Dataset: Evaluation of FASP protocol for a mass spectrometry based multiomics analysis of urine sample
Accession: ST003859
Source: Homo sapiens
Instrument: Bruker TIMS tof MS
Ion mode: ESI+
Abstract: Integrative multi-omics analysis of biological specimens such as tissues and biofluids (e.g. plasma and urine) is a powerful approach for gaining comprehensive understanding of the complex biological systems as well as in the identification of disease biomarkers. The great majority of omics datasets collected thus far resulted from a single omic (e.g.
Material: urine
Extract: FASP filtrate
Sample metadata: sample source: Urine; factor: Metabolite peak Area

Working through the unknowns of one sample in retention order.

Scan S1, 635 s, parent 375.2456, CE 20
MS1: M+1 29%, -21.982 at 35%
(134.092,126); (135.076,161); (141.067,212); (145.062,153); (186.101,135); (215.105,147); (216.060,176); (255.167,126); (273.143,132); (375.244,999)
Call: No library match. No confident formula.

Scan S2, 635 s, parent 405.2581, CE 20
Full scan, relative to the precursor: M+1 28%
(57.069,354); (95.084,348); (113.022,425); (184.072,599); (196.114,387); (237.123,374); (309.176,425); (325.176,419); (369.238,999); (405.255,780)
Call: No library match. No confident formula. Mass differences fit 2 H2O to 369.238. Low-mass fragments fit 57.069 C4H9+.

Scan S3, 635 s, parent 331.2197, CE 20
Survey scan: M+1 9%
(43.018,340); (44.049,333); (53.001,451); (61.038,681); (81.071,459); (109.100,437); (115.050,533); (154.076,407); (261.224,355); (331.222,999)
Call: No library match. Candidate ion formulas, none certain: C16H31N2O5+ 0.17. Low-mass fragments fit 81.071 C6H9+, 44.049 C2H6N+, 43.018 C2H3O+.

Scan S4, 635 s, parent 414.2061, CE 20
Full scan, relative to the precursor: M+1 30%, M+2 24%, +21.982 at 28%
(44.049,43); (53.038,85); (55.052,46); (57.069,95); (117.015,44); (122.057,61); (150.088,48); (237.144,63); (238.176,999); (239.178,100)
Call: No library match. No confident formula. Mass differences fit C6H8O6 to 238.176. Low-mass fragments fit 57.069 C4H9+.

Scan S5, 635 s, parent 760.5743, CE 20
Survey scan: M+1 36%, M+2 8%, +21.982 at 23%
(59.048,45) "C3H7O+"; (60.081,69) "C3H10N+"; (126.011,51); (184.071,999) "C5H15NO4P+"; (185.073,110); (341.016,47); (399.153,48); (557.025,45); (758.559,67); (760.573,289) "C42H83NO8P+ precursor"
Call: Likely formula C42H82NO8P ([M+H]+, ion C42H83NO8P+). Likely class: Glycerophospholipids. Estimated probability 0.93.

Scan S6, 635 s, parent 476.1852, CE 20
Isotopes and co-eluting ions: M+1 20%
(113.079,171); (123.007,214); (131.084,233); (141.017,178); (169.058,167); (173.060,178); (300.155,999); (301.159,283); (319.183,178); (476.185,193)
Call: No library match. Candidate ion formulas, none certain: C22H31NNaO9+ 0.13. Mass differences fit C6H8O6 to 300.155.

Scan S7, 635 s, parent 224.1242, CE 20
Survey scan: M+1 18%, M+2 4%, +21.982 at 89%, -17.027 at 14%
(41.038,468) "C3H5+"; (43.018,649) "C2H3O+"; (43.055,397) "C3H7+"; (51.023,216) "C4H3+"; (53.038,322) "C4H5+"; (55.022,252); (55.031,252); (55.053,999) "C4H7+"; (67.054,559) "C5H7+"; (79.054,893) "C6H7+"
Call: Ion formula C12H18NO3+; adduct and structure open. A better scan would help confirm this. Estimated probability 0.94.

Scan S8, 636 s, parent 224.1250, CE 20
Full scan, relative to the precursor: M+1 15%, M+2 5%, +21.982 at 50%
(41.038,620) "C3H5+"; (53.038,302) "C4H5+"; (53.045,264); (55.017,553) "C3H3O+"; (55.054,982) "C4H7+"; (67.054,999) "C5H7+"; (79.052,327); (93.069,259) "C7H9+"; (107.048,357) "C7H7O+"; (206.112,264)
Call: Ion formula probably C12H18NO3+. Estimated probability 0.58.
Candidates for C12H17NO3 [M+H]+, with the chance of each: CC(C)(C)C1CCc2onc(C(=O)O)c2C1 (0.15); other (0.85)

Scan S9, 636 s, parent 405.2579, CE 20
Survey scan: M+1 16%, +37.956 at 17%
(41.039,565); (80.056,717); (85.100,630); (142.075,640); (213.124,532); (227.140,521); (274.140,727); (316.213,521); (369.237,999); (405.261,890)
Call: Ion formula probably C24H37O5+. A better scan would help confirm this. Some main peaks are unassigned, so the spectrum may be mixed.

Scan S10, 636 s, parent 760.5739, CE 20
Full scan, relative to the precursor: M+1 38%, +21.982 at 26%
(124.998,48) "C2H6O4P+"; (184.071,999) "C5H15NO4P+"; (185.075,79); (239.016,53); (272.253,60); (371.197,56); (535.282,57); (667.859,59); (758.554,98); (760.576,210) "C42H83NO8P+ precursor"
Call: Probably PC 34:1, C42H82NO8P, as [M+H]+. A better scan would help confirm this. Estimated probability 0.86.

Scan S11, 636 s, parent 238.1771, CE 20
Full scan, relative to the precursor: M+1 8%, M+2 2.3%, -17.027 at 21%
(41.037,463) "C3H5+"; (45.034,999) "C2H5O+"; (53.038,628) "C4H5+"; (56.963,371); (57.070,505) "C4H9+"; (67.055,741) "C5H7+"; (71.083,566) "C5H11+"; (89.059,453); (193.192,299); (238.176,628) "C14H24NO2+ precursor"
Call: Ion formula probably C14H24NO2+. A better scan would help confirm this. Estimated probability 0.79.

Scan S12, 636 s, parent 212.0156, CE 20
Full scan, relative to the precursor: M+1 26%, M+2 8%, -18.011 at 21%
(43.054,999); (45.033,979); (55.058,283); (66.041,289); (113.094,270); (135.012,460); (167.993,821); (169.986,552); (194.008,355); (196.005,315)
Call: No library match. No confident formula. Low-mass fragments fit 45.033 C2H5O+.

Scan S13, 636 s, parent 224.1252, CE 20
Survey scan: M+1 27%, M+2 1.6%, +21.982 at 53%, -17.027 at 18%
(43.018,999) "C2H3O+"; (53.038,854) "C4H5+"; (55.055,986) "C4H7+"; (56.012,648) "C2H2NO+"; (67.054,569) "C5H7+"; (77.037,562) "C6H5+"; (79.055,900) "C6H7+"; (91.053,655) "C7H7+"; (121.099,516); (149.093,457)
Call: Ion formula C12H18NO3+; adduct and structure open. A better scan would help confirm this. Estimated probability 0.92.

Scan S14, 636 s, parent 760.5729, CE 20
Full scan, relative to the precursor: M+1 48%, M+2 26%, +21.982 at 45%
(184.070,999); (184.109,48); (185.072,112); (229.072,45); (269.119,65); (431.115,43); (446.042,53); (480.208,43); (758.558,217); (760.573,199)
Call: Ion formula C42H83NO8P+; adduct and structure open. Likely class: Glycerophospholipids. A better scan would help confirm this. Estimated probability 0.96.

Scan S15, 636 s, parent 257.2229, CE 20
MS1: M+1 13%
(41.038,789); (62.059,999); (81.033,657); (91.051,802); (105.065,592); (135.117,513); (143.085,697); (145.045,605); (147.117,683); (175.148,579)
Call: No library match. Candidate ion formulas, none certain: C14H29N2O2+ 0.12. Low-mass fragments fit 135.117 C10H15+, 62.059 C2H8NO+, 41.038 C3H5+.

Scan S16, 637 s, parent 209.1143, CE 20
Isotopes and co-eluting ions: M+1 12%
(41.038,774) "C3H5+"; (43.017,524) "C2H3O+"; (43.054,466) "C3H7+"; (55.054,350) "C4H7+"; (57.069,999) "C4H9+"; (94.034,391); (139.039,200) "C7H7O3+"; (153.053,991) "C8H9O3+"; (169.101,308); (209.115,216) "C12H17O3+ precursor"
Call: Ion formula probably C12H17O3+. Estimated probability 0.75.

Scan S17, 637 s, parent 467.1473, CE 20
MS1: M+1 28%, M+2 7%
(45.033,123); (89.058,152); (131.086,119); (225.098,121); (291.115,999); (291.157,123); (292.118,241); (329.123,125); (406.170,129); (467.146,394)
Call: Ion formula C20H28NaO11+; adduct and structure open. A better scan would help confirm this.

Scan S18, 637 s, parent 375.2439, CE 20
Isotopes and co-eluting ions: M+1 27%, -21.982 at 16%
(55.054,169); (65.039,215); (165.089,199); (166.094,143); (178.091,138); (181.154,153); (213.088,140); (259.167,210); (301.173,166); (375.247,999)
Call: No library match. No confident formula. Low-mass fragments fit 55.054 C4H7+.

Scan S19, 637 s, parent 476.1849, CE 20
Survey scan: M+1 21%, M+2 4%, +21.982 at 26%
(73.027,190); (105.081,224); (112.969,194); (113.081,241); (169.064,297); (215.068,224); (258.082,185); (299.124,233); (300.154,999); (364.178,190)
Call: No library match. No confident formula. Mass differences fit C6H8O6 to 300.154. Low-mass fragments fit 73.027 C3H5O2+.

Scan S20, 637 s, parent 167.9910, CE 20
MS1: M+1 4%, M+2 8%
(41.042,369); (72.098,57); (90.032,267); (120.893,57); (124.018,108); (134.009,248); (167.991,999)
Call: Ion formula C7H6NS2+; adduct and structure open. A better scan would help confirm this.

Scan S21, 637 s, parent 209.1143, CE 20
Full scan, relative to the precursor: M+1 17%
(41.038,440) "C3H5+"; (43.017,202) "C2H3O+"; (55.018,179) "C3H3O+"; (55.053,296) "C4H7+"; (57.070,927) "C4H9+"; (93.031,155); (135.042,296) "C8H7O2+"; (139.036,266); (153.051,999); (209.115,181) "C12H17O3+ precursor"
Call: Likely formula C12H16O3 ([M+H]+, ion C12H17O3+). Estimated probability 0.71.

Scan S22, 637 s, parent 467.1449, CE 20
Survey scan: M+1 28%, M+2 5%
(45.054,80); (89.995,74); (226.105,106); (238.106,78); (271.082,63) "C12H15O7+"; (284.114,59); (291.117,999) "C14H20NaO5+"; (292.121,164); (451.301,60); (467.146,295) "C20H28NaO11+ precursor"
Call: Likely formula C20H28O11 ([M+Na]+, ion C20H28NaO11+). A better scan would help confirm this. Estimated probability 0.80.
Candidates for C20H28O11 [M+Na]+, with the chance of each: CC12CCC(C(=O)OC3OC(C(=O)O)C(O)C(O)C3O)C(CCC(=O)O)C1CCC2=O (0.13); other (0.87)

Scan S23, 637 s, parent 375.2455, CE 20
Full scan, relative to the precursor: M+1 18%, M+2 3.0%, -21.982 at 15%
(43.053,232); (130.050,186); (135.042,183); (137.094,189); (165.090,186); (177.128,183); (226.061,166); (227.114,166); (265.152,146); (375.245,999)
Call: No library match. Candidate ion formulas, none certain: C18H35N2O6+ 0.22. Low-mass fragments fit 43.053 C3H7+.

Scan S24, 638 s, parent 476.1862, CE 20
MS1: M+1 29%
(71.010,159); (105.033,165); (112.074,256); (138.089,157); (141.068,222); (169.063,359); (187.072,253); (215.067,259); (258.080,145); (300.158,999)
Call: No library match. Candidate ion formulas, none certain: C22H31NNaO9+ 0.12. Mass differences fit C6H8O6 to 300.158.

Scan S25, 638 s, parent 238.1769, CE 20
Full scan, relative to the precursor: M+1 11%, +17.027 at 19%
(45.033,999) "C2H5O+"; (55.053,232) "C4H7+"; (65.039,362) "C5H5+"; (69.072,227); (73.027,108) "C3H5O2+"; (77.962,49); (114.054,330) "C5H8NO2+"; (114.111,49); (159.165,49); (179.797,49)
Call: Ion formula probably C14H24NO2+. A better scan would help confirm this. Estimated probability 0.81.
Candidates for C14H23NO2 [M+H]+, with the chance of each: Piroctone, Cc1cc(CC(C)CC(C)(C)C)n(O)c(=O)c1 (0.13); other (0.87)

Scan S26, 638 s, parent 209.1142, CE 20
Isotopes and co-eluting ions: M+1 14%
(41.039,447) "C3H5+"; (43.016,234) "C2H3O+"; (53.037,147) "C4H5+"; (55.054,168) "C4H7+"; (57.069,999) "C4H9+"; (65.038,281) "C5H5+"; (66.040,143); (135.042,234) "C8H7O2+"; (153.052,465) "C8H9O3+"; (209.116,283) "C12H17O3+ precursor"
Call: Likely formula C12H16O3 ([M+H]+, ion C12H17O3+). Estimated probability 0.70.

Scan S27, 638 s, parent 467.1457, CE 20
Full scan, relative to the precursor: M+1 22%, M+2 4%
(43.053,43) "C3H7+"; (131.070,37); (160.086,36); (224.090,47); (268.078,45); (291.116,999) "C14H20NaO5+"; (292.120,130); (293.122,46); (365.259,39); (467.144,137) "C20H28NaO11+ precursor"
Call: Ion formula probably C20H28NaO11+. Estimated probability 0.63.

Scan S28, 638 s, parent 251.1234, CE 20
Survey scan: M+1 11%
(41.038,200) "C3H5+"; (43.017,130) "C2H3O+"; (53.001,165) "C3HO+"; (57.069,294) "C4H9+"; (65.037,251) "C5H5+"; (67.055,116) "C5H7+"; (139.037,158) "C7H7O3+"; (153.052,347) "C8H9O3+"; (209.114,999) "C12H17O3+"; (210.119,118)
Call: Ion formula probably C14H19O4+. A better scan would help confirm this. Estimated probability 0.89.

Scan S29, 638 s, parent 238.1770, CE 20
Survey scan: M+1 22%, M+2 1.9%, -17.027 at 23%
(43.018,413) "C2H3O+"; (45.034,849) "C2H5O+"; (45.043,346); (53.038,346) "C4H5+"; (56.048,428) "C3H6N+"; (64.999,413); (134.096,308) "C9H12N+"; (178.129,330); (180.016,293); (238.178,999) "C14H24NO2+ precursor"
Call: Ion formula probably C14H24NO2+. A better scan would help confirm this. Estimated probability 0.70.

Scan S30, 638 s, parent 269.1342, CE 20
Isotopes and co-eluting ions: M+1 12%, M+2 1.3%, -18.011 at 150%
(41.038,122) "C3H5+"; (55.053,76) "C4H7+"; (69.059,47); (121.027,75) "C7H5O2+"; (135.042,106) "C8H7O2+"; (153.051,92); (209.114,999) "C12H17O3+"; (210.118,165); (223.128,46); (253.193,57)
Call: Ion formula probably C14H21O5+. Estimated probability 0.61.
Candidates for C14H20O5 [M+H]+, with the chance of each: CCCCCc1oc(CCC(=O)O)c(C(=O)O)c1C (0.48); other (0.52)

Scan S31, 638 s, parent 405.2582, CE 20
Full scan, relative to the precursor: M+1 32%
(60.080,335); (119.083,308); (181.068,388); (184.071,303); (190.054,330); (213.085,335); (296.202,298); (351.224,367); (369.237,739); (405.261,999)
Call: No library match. No confident formula. Mass differences fit 2 H2O to 369.237, 3 H2O to 351.224. Low-mass fragments fit 60.080 C3H10N+.

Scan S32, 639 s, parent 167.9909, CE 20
(51.022,410) "C4H3+"; (53.038,237); (63.020,258); (81.995,110); (109.008,373) "C6H5S+"; (119.078,47); (135.012,184); (138.008,47); (146.023,47); (167.993,999) "C7H6NS2+ precursor"
Call: [M+H]+ of C7H5NS2; best candidate, uncertain: 2-Mercaptobenzothiazole, Sc1nc2ccccc2s1. A better scan would help confirm this. Estimated probability 0.62.
Candidates, with the chance of each: 2-Mercaptobenzothiazole, Sc1nc2ccccc2s1 as [M+H]+ (0.62); 1-sulfanyl-1,3-benzothiazol-1-ium, S[s+]1cnc2ccccc21 as [M]+ (0.03); 1,2-benzodithiol-3-imine, N=c1ssc2ccccc12 as [M+H]+ (0.03); other (0.32)

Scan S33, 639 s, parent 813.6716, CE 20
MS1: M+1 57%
(86.095,70) "C5H12N+"; (166.060,45) "C5H13NO3P+"; (184.070,999) "C5H15NO4P+"; (185.074,45); (213.223,36); (257.969,40); (430.029,39); (572.517,38); (811.656,53); (813.674,206) "C47H94N2O6P+ precursor"
Call: Probably SM 42:2;O2, C47H93N2O6P, as [M+H]+. A better scan would help confirm this. Estimated probability 0.84.

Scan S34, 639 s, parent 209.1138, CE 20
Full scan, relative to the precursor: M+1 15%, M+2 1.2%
(40.034,145); (41.038,667) "C3H5+"; (42.042,127); (43.018,131) "C2H3O+"; (55.053,148) "C4H7+"; (57.069,959) "C4H9+"; (135.042,683) "C8H7O2+"; (139.036,895); (153.052,422) "C8H9O3+"; (209.115,999) "C12H17O3+ precursor"
Call: Likely formula C12H16O3 ([M+H]+, ion C12H17O3+). Estimated probability 0.71.
